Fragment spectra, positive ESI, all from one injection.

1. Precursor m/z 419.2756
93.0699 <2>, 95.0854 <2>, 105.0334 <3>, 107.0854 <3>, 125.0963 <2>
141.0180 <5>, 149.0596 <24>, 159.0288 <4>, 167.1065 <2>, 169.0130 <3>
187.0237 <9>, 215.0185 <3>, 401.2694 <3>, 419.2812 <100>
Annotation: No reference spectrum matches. Formula: undetermined. Low-mass fragments fit 159.0288 C6H7O5+, 141.0180 C6H5O4+, 107.0854 C8H11+. RT 361 s.

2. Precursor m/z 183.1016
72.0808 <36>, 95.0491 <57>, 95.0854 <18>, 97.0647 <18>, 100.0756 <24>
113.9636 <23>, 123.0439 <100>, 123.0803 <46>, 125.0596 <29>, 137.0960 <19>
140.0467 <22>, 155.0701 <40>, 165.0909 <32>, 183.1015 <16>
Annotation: C10H15O3+; most likely C10H14O3 as [M+H]+. No structure assigned. Confidence 0.89. RT 210 s.

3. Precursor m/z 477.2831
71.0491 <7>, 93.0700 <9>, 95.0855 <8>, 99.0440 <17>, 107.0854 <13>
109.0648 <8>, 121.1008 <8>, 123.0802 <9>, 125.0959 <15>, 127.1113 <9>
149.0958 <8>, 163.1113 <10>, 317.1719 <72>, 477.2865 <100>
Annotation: Best ion formula, uncertain: C27H41O7+. This scan alone may not settle the call. Confidence 0.52. RT 331 s.
Structure candidates for C27H40O7 [M+H]+, most likely first: CCCCOCCOCC(O)COc1ccc(C(C)(C)c2ccc(OCC(O)CO)cc2)cc1 (32%); something else (68%)

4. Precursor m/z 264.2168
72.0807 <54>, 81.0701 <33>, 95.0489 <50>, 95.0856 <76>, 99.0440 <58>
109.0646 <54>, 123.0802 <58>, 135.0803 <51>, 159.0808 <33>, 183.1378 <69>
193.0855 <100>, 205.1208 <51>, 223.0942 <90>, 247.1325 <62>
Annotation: Best ion formula, uncertain: C13H30NO4+. This spectrum alone may not be enough to confirm it. Confidence 0.59. RT 116 s.

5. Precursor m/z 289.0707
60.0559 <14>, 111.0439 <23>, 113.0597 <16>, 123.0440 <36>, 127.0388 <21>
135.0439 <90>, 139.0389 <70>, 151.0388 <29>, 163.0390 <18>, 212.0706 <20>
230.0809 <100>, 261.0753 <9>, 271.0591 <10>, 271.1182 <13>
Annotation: C15H13O6+; most likely C15H12O6 as [M+H]+. No structure assigned. Confidence 0.98. RT 34 s.
Structure candidates for C15H12O6 [M+H]+, most likely first: 2-(2,6-dihydroxyphenyl)-5,7-dihydroxy-4H-chromen-3-one, O=C1Cc2c(O)cc(O)cc2OC1c1c(O)cccc1O (7%); Oc1ccc2c(c1)OC1c3c(O)cc(O)cc3OC2C1O (6%); O=C1C=CC(C2Oc3cc(O)cc(O)c3CC2O)=CC1=O (4%); something else (83%)

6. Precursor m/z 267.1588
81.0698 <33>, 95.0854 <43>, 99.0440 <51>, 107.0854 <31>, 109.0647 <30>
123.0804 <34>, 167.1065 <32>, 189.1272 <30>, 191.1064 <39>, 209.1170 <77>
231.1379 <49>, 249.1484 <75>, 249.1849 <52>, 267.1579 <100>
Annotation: C15H23O4+; most likely C15H22O4 as [M+H]+. No structure assigned. Confidence 0.78. RT 327 s.

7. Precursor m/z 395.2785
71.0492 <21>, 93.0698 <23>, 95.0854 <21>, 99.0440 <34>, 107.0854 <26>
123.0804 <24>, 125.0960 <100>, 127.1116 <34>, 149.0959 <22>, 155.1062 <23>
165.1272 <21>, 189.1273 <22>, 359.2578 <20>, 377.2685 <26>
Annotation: Ion formula C23H39O5+; adduct and structure open. This scan alone may not settle the call. Confidence 0.94. RT 326 s.

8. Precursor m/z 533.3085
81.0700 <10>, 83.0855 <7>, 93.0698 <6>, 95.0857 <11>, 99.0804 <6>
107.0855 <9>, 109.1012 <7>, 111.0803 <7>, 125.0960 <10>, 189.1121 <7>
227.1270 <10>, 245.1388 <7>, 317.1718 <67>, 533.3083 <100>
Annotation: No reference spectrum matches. Formula candidates: C23H50O11P+, score 0.72; C28H46NaO8+, score 0.25. If right, neutral C23H49O11P, [M+H]+. Low-mass fragments fit 107.0855 C8H11+, 95.0857 C7H11+, 81.0700 C6H9+. RT 375 s.

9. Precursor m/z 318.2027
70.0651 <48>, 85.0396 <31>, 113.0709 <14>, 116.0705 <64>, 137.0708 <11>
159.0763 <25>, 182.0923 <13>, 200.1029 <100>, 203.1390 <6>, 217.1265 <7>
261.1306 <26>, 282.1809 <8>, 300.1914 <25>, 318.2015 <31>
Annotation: Best ion formula, uncertain: C14H28N3O5+. Confidence 0.51. RT 100 s.

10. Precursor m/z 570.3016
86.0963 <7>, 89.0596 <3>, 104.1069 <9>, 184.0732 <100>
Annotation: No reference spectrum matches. Formula: undetermined. Low-mass fragments fit 104.1069 C5H14NO+, 86.0963 C5H12N+. RT 238 s.

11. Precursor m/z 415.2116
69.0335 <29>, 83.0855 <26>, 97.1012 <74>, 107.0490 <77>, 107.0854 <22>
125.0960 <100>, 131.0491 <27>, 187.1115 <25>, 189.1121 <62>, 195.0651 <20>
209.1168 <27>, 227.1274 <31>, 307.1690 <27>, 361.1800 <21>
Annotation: C24H31O6+; most likely C24H30O6 as [M+H]+. No structure assigned. Confidence 0.85. RT 244 s.

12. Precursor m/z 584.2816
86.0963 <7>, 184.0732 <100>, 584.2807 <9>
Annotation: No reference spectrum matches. Formula candidates: C30H43NNaO9+, score 0.18. Low-mass fragments fit 86.0963 C5H12N+. RT 235 s.

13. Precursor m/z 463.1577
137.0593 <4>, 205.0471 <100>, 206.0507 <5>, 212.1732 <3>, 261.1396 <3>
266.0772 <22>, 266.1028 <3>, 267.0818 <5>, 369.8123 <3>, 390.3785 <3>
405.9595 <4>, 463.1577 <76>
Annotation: C21H28NaO10+; most likely C21H28O10 as [M+Na]+. No structure assigned. This scan alone may not settle the call. Confidence 0.84. RT 108 s.
Structure candidates for C21H28O10 [M+Na]+, most likely first: COc1cc(C(O)C(CO)Oc2c(OC)cc(C(O)C(O)CO)cc2OC)ccc1O (32%); something else (68%)

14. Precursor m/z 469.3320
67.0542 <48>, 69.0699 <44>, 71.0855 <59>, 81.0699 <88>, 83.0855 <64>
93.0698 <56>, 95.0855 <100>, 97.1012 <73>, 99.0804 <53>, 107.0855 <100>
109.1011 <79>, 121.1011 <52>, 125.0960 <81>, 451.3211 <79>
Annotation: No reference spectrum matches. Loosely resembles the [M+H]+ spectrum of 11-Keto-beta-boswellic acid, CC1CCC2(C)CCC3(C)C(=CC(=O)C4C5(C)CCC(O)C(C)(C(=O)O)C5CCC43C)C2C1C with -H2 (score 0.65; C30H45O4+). Formula candidates: C30H45O4+, score 0.85. Precursor loses H2O to 451.3211. Low-mass fragments fit 107.0855 C8H11+, 95.0855 C7H11+, 81.0699 C6H9+. RT 388 s.

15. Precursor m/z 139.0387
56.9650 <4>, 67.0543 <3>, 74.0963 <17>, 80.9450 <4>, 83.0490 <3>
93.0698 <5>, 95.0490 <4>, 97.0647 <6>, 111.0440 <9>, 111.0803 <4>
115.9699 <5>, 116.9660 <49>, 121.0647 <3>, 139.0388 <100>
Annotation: Ion formula C7H7O3+; adduct and structure open. RT 88 s.

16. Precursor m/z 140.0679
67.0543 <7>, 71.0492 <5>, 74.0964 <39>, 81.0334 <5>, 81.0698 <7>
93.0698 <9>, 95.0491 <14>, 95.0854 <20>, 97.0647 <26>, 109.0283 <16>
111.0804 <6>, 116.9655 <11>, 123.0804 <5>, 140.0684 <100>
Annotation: Best ion formula, uncertain: C5H11NNaO2+. This spectrum alone may not be enough to confirm it. Some main peaks are unassigned, so the spectrum may be mixed. RT 30 s.

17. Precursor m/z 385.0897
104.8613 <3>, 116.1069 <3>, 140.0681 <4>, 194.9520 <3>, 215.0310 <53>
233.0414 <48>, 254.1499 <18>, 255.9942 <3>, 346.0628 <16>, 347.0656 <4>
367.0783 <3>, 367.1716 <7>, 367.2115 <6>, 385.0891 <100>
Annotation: Best ion formula, uncertain: C18H18NaO8+. Confidence 0.77. RT 110 s.

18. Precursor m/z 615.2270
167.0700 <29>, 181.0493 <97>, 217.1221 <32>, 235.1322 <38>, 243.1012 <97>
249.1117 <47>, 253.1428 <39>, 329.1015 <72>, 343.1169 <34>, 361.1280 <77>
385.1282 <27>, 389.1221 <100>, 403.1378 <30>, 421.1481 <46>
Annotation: C28H39O15+; most likely C28H38O15 as [M+H]+. No structure assigned. Confidence 0.76. RT 190 s.

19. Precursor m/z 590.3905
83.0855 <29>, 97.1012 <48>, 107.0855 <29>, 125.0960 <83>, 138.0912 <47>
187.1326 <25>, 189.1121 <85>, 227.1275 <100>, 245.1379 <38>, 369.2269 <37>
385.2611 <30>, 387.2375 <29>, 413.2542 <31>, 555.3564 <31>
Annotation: Best ion formula, uncertain: C30H56NO10+. This scan alone may not settle the call. Confidence 0.55. RT 369 s.

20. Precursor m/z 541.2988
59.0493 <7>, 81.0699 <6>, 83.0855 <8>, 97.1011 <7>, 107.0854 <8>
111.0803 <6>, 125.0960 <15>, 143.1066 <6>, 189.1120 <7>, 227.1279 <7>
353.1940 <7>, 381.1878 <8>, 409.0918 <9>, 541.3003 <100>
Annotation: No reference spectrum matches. Formula: undetermined. Low-mass fragments fit 107.0854 C8H11+, 97.1011 C7H13+, 83.0855 C6H11+. RT 310 s.

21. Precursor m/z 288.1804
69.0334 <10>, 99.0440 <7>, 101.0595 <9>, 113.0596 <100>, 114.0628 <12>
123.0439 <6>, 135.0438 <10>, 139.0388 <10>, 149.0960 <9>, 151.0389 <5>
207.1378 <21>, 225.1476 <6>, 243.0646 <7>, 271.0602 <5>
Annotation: Best ion formula, uncertain: C14H26NO5+. Confidence 0.66. RT 158 s.

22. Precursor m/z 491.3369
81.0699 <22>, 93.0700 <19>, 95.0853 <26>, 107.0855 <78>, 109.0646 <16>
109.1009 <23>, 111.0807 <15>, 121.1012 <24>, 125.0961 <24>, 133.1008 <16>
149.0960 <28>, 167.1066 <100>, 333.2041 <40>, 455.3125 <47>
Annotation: Best ion formula, uncertain: C29H47O6+. Confidence 0.81. RT 378 s.

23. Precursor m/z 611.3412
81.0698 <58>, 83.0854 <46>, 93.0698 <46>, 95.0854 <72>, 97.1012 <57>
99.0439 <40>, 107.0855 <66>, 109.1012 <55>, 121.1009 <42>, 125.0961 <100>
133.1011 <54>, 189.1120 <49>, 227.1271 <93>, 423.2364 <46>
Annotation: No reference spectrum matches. Formula candidates: C32H51O11+, score 0.57. If right, neutral C32H50O11, [M+H]+. Low-mass fragments fit 107.0855 C8H11+, 95.0854 C7H11+, 81.0698 C6H9+. RT 378 s.

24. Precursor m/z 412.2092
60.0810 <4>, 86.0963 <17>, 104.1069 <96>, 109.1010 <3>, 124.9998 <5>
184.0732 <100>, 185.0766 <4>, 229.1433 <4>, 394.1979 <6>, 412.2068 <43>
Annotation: A weak lead: LPC 9:1;O, C17H34NO8P, [M+H]+. Confidence 0.76. RT 176 s.

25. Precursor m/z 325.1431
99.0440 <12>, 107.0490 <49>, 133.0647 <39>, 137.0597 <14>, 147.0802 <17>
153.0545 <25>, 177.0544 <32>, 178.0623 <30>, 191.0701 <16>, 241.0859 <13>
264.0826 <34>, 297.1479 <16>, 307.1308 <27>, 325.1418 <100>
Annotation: Best ion formula, uncertain: C20H21O4+. Confidence 0.81. RT 265 s.

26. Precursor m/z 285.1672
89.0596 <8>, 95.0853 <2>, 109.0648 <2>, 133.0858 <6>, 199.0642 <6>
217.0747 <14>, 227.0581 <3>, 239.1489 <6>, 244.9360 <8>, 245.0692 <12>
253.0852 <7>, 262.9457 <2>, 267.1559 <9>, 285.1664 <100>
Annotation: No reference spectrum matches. Formula: undetermined. Precursor loses H2O to 267.1559. Low-mass fragments fit 133.0858 C6H13O3+, 95.0853 C7H11+, 89.0596 C4H9O2+. Commonly read as 133.0858 (polyethylene glycol unit), 89.0596 (polyethylene glycol unit), though other structures fit. RT 57 s.

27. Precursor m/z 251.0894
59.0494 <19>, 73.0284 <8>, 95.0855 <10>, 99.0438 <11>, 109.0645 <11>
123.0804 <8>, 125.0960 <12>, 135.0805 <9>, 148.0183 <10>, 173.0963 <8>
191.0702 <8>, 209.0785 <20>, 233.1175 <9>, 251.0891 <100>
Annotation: Best ion formula, uncertain: C16H12NO2+. What was isolated is the M+1 isotope of that ion. RT 59 s.

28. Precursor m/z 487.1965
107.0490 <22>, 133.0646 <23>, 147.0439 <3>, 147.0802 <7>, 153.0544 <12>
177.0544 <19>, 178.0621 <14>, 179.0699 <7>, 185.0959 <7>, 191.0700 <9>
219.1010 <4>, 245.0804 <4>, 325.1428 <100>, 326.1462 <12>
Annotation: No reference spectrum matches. Formula candidates: C26H31O9+, score 0.86. Precursor loses C6H10O5 to 325.1428. Low-mass fragments fit 153.0544 C8H9O3+, 107.0490 C7H7O+. RT 268 s.

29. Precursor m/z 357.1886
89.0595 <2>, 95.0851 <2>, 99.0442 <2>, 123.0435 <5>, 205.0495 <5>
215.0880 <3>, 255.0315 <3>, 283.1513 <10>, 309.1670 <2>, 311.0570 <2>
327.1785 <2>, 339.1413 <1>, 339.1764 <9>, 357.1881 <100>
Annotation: C16H30NaO7+; most likely C16H30O7 as [M+Na]+. No structure assigned. Confidence 0.74. RT 156 s.

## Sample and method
Instrument: Q Exactive
Study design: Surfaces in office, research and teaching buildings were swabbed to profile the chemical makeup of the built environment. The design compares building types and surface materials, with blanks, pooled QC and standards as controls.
Sample metadata: run type: blank; method: C18 positive ESI Q Exactive Plus
Dataset: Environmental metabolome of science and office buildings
